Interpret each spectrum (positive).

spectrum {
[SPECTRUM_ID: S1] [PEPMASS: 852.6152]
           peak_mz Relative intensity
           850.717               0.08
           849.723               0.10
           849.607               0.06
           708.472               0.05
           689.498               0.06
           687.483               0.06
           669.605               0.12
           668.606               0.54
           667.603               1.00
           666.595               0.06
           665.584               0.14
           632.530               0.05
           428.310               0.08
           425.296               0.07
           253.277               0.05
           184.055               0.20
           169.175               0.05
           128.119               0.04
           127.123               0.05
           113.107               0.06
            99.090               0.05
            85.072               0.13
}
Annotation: Ion formula probably C48H87NO9P+. RT = 9.7 min.
Fragment ions: 665.584 = C38H82O6P+; 666.595 = C41H81NO3P+; 667.603 = C45H79O3+

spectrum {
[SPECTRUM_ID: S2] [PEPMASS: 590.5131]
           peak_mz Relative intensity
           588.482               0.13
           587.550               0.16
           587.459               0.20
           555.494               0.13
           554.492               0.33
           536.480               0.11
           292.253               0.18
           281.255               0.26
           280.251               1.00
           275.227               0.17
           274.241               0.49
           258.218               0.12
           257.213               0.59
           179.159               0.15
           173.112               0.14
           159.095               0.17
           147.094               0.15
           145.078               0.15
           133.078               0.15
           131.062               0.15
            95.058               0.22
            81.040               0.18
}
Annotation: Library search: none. No formula scored well. Losses from the precursor: 2 H2O to 554.492, 3 H2O to 536.480. RT = 10.0 min

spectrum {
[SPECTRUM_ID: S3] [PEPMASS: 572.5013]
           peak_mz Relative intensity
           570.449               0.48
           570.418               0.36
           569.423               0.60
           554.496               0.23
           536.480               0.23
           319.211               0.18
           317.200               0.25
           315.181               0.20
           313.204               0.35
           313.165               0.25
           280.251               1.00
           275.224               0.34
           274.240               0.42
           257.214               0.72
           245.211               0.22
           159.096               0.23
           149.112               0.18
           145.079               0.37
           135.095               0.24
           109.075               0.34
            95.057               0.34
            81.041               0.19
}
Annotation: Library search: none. No formula scored well. Losses from the precursor: 2 H2O to 536.480. RT = 10.1 min

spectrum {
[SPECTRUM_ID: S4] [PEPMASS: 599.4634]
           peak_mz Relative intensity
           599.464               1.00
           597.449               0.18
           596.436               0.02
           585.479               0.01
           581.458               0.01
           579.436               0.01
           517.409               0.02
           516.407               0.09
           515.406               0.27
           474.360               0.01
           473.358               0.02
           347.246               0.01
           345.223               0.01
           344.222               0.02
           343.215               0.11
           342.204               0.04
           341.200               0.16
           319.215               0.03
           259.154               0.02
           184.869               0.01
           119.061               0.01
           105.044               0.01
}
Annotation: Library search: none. Formula candidates: C33H63N2O7+ (50% of fragment height). RT = 9.5 min

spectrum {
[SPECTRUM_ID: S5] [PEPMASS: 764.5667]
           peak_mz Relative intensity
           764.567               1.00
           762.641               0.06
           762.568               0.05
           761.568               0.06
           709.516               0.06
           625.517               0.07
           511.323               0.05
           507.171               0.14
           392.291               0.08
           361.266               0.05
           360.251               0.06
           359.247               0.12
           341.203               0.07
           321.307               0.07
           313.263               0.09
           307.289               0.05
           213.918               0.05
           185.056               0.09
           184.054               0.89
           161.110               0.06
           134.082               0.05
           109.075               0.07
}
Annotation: The ion is C42H79NNaO9+. This ion alone may not settle the call. RT = 9.7 min

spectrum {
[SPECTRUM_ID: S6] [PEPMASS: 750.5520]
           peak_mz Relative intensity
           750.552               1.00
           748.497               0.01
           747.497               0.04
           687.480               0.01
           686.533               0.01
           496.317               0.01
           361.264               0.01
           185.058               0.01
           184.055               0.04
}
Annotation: Ion formula probably C41H77NNaO9+. This ion alone may not settle the call. RT = 9.2 min

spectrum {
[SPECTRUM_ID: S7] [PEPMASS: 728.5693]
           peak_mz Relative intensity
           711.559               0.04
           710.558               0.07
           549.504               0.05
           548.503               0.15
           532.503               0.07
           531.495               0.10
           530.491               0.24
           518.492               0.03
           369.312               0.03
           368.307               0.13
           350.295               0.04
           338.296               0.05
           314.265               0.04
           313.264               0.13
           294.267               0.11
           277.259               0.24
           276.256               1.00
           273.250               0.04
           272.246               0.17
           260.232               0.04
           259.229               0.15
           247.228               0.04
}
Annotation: Ion formula probably C41H78NO9+. This scan alone may not settle the call. Much of the strong signal is not assigned to this ion. RT = 9.2 min

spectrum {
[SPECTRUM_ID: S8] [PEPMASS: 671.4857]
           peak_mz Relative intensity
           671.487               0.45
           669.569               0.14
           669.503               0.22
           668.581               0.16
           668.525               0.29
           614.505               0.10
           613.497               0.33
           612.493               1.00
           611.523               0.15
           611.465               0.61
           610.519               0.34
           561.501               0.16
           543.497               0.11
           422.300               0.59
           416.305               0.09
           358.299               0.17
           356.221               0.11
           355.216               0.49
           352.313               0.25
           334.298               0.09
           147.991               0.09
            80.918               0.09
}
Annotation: Ion C39H68NaO7+, likely [M+Na]+ of C39H68O7; structure open. RT = 10.0 min

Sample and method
Species: Sarcophyton glaucum
Acquired on: maXis
This injection: extract: dichloromethane-methanol (1:1); setting: marine, 5-30 m depth; method: C18 reverse phase, ESI positive, maXis; material: soft coral, dried
Study: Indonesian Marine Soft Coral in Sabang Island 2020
